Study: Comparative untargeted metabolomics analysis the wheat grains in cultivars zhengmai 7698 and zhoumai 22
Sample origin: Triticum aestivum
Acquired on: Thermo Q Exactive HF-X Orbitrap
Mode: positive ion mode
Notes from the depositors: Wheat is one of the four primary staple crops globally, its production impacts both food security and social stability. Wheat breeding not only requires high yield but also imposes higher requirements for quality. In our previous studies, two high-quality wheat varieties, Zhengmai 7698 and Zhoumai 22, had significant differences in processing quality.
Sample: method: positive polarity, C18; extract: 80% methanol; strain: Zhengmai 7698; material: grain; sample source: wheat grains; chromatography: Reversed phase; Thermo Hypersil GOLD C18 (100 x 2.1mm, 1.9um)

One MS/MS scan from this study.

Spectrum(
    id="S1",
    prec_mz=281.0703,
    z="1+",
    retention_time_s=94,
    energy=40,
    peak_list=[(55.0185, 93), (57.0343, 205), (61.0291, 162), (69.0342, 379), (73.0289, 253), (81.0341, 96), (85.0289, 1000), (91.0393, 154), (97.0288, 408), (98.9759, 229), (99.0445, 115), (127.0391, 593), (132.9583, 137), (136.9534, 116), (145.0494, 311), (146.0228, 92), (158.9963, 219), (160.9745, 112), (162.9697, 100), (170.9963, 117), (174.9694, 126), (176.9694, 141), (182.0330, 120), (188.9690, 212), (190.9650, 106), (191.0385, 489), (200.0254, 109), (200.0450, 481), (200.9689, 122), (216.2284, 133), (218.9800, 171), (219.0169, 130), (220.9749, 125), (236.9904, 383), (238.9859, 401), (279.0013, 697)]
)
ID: Fragments with one fitting formula: 99.0445 C5H7O2+, 97.0288 C5H5O2+, 91.0393 C3H7O3+, 85.0289 C4H5O2+, 81.0341 C5H5O+, 73.0289 C3H5O2+, 69.0342 C4H5O+, 61.0291 C2H5O2+, 57.0343 C3H5O+, 55.0185 C3H3O+. The spectrum may be mixed.
